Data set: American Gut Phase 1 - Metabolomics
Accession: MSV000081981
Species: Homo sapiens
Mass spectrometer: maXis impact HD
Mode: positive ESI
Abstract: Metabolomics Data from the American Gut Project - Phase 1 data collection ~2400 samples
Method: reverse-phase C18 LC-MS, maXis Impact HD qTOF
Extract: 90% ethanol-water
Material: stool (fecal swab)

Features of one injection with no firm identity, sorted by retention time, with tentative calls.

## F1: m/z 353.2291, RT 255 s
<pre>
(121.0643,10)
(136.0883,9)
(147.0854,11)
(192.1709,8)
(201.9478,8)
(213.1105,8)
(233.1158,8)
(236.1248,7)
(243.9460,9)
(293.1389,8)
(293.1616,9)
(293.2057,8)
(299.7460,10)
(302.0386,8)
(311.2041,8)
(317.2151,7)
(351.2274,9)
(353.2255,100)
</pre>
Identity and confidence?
Best ion formula, uncertain: C20H33O5+. A better scan would help confirm this.

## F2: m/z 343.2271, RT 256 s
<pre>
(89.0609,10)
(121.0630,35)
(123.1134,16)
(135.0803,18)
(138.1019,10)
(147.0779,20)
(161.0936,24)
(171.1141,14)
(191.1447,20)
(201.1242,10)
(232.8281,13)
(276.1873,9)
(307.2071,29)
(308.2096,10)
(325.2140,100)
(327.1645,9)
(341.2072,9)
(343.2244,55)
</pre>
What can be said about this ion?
Best ion formula, uncertain: C22H31O3+. Estimated probability 0.64.
Peaks:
- 343.2244: precursor
- 325.2140: C22H29O2+ (loss of H2O)
- 201.1242: C14H17O+
- 171.1141: C13H15+
- 161.0936: C11H13O+
- 147.0779: C10H11O+
- 135.0803: C9H11O+
- 121.0630: C8H9O+

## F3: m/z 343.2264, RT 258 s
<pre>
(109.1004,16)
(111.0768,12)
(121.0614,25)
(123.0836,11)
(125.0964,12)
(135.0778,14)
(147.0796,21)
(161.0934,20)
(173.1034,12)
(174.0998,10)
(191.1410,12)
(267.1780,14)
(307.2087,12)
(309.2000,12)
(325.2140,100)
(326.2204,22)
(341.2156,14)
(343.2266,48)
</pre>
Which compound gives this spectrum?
Best ion formula, uncertain: C22H31O3+. Estimated probability 0.86.
Peaks:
- 343.2266: precursor
- 325.2140: C22H29O2+ (loss of H2O)
- 191.1410: C13H19O+
- 161.0934: C11H13O+
- 147.0796: C10H11O+
- 135.0778: C9H11O+
- 125.0964: C8H13O+
- 109.1004: C8H13+
Ranked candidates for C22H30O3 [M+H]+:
- Endrisone, CC(=O)C1CCC2C3CC(C)C4=CC(=O)C=CC4(C)C3C(O)CC12C (0.11)
- megestrol, CC(=O)C1(O)CCC2C3C=C(C)C4=CC(=O)CCC4(C)C3CCC21C (0.10)
- CC1=CC(=O)C=C2CCC3C4C(C(C)O)CC(=O)C4(C)CCC3C12C (0.04)
- not listed (0.75)

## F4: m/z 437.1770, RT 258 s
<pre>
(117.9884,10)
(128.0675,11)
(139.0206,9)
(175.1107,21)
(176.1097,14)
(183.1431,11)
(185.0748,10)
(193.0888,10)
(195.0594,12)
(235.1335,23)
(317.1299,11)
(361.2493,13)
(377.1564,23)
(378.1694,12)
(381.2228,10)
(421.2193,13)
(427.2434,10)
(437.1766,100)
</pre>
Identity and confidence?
Ion formula C20H30NaO9+; adduct and structure open. A better scan would help confirm this.

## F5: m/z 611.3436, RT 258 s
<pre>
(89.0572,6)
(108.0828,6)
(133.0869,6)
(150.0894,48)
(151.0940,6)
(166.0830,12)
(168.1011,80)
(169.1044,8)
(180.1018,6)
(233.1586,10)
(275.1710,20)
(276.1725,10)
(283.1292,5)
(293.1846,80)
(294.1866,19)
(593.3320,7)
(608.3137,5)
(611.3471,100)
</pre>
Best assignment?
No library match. Ranked ion formulas (unconfirmed): C36H48N2NaO5+ 0.09. By mass alone: 89.0572 C4H9O2+.

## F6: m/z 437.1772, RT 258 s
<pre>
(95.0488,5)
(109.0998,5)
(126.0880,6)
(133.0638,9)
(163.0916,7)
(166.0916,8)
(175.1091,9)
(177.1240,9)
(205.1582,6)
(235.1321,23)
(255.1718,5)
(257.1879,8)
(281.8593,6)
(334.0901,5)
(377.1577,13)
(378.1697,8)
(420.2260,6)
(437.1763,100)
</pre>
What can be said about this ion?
Best ion formula, uncertain: C20H30NaO9+. A better scan would help confirm this. Estimated probability 0.82.
Peaks:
- 437.1763: precursor
- 235.1321: C14H19O3+
- 205.1582: C14H21O+
- 133.0638: C9H9O+
- 109.0998: C8H13+
- 95.0488: C6H7O+

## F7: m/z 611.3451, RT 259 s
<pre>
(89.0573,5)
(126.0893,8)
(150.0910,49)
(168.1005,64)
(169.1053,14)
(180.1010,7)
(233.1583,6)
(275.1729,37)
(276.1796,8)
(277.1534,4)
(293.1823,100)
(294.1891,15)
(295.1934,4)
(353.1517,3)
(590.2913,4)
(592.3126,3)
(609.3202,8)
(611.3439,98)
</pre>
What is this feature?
C33H47N4O7+; most likely C33H46N4O7 as [M+H]+. No structure assigned. Likely class: Tetrapyrroles and derivatives. Estimated probability 0.81.
Peaks:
- 611.3439: precursor
- 294.1891: C13H28NO6+
- 276.1796: C13H26NO5+
- 275.1729: C16H23N2O2+
- 233.1583: C9H21N4O3+
- 180.1010: C10H14NO2+
- 168.1005: C9H14NO2+
- 150.0910: C9H12NO+
- 126.0893: C7H12NO+

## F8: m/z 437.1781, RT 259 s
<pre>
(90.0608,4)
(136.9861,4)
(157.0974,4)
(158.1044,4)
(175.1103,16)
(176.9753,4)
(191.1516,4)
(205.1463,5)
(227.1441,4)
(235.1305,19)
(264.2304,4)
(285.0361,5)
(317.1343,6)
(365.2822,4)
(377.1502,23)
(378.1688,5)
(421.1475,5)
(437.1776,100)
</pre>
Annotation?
Best ion formula, uncertain: C20H30NaO9+. A better scan would help confirm this. Estimated probability 0.88.
Peaks:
- 437.1776: precursor
- 421.1475: C19H26NaO9+ (loss of CH4)
- 377.1502: C18H26NaO7+ (loss of C2H4O2)
- 175.1103: C12H15O+

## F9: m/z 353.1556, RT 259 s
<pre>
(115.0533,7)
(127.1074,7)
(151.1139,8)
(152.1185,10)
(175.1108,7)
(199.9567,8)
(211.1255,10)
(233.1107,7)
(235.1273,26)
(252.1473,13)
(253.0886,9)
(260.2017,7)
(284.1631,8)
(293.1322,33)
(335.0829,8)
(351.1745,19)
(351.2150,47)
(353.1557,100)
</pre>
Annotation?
Best ion formula, uncertain: C16H26NaO7+. A better scan would help confirm this.

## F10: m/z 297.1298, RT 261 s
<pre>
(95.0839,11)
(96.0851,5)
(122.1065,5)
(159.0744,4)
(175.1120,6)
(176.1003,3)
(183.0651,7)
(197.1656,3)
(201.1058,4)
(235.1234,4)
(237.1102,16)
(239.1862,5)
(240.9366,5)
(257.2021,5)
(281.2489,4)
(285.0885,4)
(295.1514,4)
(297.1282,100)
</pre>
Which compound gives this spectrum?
C13H22NaO6+; most likely C13H22O6 as [M+Na]+. No structure assigned. A better scan would help confirm this. Estimated probability 0.93.
Peaks:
- 297.1282: precursor
- 237.1102: C13H17O4+ (loss of H5NaO2)
- 201.1058: C8H18NaO4+ (loss of C5H4O2)
- 183.0651: C9H11O4+
- 175.1120: C12H15O+
Ranked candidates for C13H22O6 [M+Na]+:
- 2,2-bis(acetyloxymethyl)pentyl acetate, CCCC(COC(C)=O)(COC(C)=O)COC(C)=O (0.21)
- CCCCC(OC(C)=O)C(COC(C)=O)OC(C)=O (in silico) (0.04)
- 4,7-diacetyloxyheptyl acetate, CC(=O)OCCCC(CCCOC(C)=O)OC(C)=O (0.03)
- (3,5-diacetyloxy-2,4-dimethylpentyl) acetate, CC(=O)OCC(C)C(OC(C)=O)C(C)COC(C)=O (0.03)
- not listed (0.69)

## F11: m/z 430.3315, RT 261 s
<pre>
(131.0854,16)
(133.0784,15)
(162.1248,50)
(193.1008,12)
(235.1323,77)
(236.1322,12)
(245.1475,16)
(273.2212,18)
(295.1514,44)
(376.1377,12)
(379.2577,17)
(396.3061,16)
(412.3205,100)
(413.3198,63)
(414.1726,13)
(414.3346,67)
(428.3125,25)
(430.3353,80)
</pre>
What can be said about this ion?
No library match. Ranked ion formulas (unconfirmed): C24H48NO3S+ 0.48. Precursor loses H2O to 412.3205.

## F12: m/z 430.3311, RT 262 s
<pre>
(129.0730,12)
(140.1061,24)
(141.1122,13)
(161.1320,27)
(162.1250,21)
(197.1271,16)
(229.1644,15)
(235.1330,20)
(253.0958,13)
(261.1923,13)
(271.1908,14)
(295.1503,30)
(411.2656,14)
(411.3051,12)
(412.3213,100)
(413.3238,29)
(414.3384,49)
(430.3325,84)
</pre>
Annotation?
Best ion formula, uncertain: C27H44NO3+. Estimated probability 0.57.
Peaks:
- 430.3325: precursor
- 412.3213: C27H42NO2+ (loss of H2O)
- 162.1250: C11H16N+
- 161.1320: C12H17+
- 140.1061: C8H14NO+

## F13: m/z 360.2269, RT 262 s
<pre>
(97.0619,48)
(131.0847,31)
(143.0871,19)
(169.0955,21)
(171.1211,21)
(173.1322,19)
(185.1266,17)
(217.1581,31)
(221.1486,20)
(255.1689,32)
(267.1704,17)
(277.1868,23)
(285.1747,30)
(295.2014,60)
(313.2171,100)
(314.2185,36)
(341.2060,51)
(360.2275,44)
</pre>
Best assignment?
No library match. No formula scored well. By mass alone: 131.0847 C10H11+.

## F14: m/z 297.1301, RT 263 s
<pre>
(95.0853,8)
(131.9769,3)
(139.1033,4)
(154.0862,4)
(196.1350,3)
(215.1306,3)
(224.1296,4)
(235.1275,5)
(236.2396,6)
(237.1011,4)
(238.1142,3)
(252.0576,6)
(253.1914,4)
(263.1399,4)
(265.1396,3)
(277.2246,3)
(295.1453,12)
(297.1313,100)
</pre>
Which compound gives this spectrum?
Best ion formula, uncertain: C13H22NaO6+. A better scan would help confirm this.

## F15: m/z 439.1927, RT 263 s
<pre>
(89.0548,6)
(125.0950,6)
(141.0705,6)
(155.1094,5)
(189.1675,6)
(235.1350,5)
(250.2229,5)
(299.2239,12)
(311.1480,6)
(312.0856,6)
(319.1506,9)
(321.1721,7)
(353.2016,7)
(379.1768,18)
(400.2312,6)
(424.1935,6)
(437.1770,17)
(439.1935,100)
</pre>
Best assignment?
Best ion formula, uncertain: C20H32NaO9+. A better scan would help confirm this.

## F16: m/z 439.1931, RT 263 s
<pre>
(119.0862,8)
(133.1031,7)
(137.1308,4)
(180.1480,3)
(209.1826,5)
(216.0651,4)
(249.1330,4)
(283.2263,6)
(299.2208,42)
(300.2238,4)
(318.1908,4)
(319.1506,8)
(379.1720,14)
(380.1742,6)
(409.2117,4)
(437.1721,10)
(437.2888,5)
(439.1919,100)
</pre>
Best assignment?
Best ion formula, uncertain: C20H32NaO9+. A better scan would help confirm this. Estimated probability 0.78.
Peaks:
- 439.1919: precursor
- 299.2208: C17H31O4+
- 283.2263: C17H31O3+
- 249.1330: C11H21O6+
- 137.1308: C10H17+
- 119.0862: C9H11+

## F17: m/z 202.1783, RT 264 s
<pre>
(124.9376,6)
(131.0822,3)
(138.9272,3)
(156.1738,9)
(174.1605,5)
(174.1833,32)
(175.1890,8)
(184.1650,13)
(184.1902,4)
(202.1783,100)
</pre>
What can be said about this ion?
C11H24NO2+; most likely C11H23NO2 as [M+H]+. No structure assigned. A better scan would help confirm this. Estimated probability 0.86.
Peaks:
- 202.1783: precursor
- 174.1833: C10H24NO+ (loss of CO)
- 156.1738: C10H22N+ (loss of CH2O2)
Ranked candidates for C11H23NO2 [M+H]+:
- 11-aminoundecanoicacid, NCCCCCCCCCCC(=O)O (0.31)
- not listed (0.69)

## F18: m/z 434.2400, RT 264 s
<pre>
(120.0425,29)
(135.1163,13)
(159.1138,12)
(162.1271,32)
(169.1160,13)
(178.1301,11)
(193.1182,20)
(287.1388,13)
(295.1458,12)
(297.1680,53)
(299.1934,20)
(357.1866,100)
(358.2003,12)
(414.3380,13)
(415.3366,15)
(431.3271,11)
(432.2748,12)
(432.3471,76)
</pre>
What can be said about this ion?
Best ion formula, uncertain: C20H36NO9+. A better scan would help confirm this. Estimated probability 0.66.
Peaks:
- 358.2003: C14H32NO9+ (loss of C6H4)
- 357.1866: C18H29O7+ (loss of C2H7NO2)
- 297.1680: C16H25O5+
- 162.1271: C11H16N+
- 159.1138: C12H15+
- 135.1163: C10H15+

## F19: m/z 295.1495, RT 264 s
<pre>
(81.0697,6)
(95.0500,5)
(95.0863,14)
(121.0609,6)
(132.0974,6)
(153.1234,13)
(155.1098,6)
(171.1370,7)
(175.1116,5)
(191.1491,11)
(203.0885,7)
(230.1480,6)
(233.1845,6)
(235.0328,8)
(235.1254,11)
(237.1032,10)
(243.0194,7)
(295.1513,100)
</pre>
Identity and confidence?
Best ion formula, uncertain: C14H24NaO5+. A better scan would help confirm this.

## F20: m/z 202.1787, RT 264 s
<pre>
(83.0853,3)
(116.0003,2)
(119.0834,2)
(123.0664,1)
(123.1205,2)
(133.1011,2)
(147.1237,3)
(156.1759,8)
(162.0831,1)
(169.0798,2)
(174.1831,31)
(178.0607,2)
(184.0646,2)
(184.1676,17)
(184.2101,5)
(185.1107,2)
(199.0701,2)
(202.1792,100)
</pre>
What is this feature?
C11H24NO2+; most likely C11H23NO2 as [M+H]+. No structure assigned. A better scan would help confirm this. Estimated probability 0.82.
Peaks:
- 202.1792: precursor
- 184.1676: C11H22NO+ (loss of H2O)
- 174.1831: C10H24NO+ (loss of CO)
- 83.0853: C6H11+

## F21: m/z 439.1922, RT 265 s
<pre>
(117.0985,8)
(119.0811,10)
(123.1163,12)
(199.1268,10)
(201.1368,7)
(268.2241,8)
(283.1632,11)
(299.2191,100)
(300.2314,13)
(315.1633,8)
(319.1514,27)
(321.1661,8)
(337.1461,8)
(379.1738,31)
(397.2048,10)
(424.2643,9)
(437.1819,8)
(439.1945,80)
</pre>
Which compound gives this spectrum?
Best ion formula, uncertain: C20H32NaO9+. A better scan would help confirm this. Estimated probability 0.78.
Peaks:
- 439.1945: precursor
- 379.1738: C20H27O7+ (loss of H5NaO2)
- 315.1633: C12H27O9+
- 283.1632: C17H24NaO2+
- 199.1268: C9H20NaO3+
- 123.1163: C9H15+

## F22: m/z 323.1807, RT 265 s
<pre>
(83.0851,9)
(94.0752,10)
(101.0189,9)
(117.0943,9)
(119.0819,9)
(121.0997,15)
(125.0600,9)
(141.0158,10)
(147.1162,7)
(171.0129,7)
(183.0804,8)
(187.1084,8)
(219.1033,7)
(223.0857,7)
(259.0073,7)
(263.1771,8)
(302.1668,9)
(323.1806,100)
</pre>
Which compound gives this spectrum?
Best ion formula, uncertain: C16H28NaO5+. This ion alone may not settle the call. Estimated probability 0.78.
Peaks:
- 323.1806: precursor
- 147.1162: C11H15+
- 125.0600: C7H9O2+
- 121.0997: C9H13+
- 101.0189: C2H6NaO3+
- 83.0851: C6H11+

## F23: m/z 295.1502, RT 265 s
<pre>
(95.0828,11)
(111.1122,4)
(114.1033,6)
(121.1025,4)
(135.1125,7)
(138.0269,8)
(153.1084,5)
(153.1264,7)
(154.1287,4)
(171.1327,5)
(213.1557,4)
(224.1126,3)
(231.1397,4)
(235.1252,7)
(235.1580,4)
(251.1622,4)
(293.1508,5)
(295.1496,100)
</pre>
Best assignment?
Best ion formula, uncertain: C14H24NaO5+. A better scan would help confirm this.

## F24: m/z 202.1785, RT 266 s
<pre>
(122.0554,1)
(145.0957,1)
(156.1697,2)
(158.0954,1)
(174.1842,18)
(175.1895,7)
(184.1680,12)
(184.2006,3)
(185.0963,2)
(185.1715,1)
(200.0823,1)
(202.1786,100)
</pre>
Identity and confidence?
C11H24NO2+; most likely C11H23NO2 as [M+H]+. No structure assigned. A better scan would help confirm this. Estimated probability 0.84.
Peaks:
- 202.1786: precursor
- 184.1680: C11H22NO+ (loss of H2O)
- 174.1842: C10H24NO+ (loss of CO)

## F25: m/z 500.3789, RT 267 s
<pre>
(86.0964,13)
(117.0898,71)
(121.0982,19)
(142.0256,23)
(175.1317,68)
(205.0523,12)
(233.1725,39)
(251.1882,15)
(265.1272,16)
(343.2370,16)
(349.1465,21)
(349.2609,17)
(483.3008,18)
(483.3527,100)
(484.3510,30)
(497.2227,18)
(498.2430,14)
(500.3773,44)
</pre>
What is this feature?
Likely PPG (8), CC(O)COC(C)COC(C)COC(C)COC(C)COC(C)COC(C)COC(C)CO or a close isomer (C24H50O9, [M+NH4]+). Likely class: Organooxygen compounds. A better scan would help confirm this. Estimated probability 0.86.
Peaks:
- 500.3773: precursor
- 483.3527: C24H51O9+ (loss of NH3)
- 265.1272: C11H21O7+
- 233.1725: C12H25O4+
- 175.1317: C9H19O3+
- 121.0982: C9H13+
- 117.0898: C6H13O2+
Ranked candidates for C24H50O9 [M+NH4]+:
- PPG (8), CC(O)COC(C)COC(C)COC(C)COC(C)COC(C)COC(C)COC(C)CO (0.41)
- CC(O)COC(C)COC(C)COC(C)COCC(C)OCC(C)OCC(C)OCC(C)O (0.07)
- OCCCOCCCOCCCOCCCOCCCOCCCOCCCOCCCO (0.03)
- not listed (0.49)
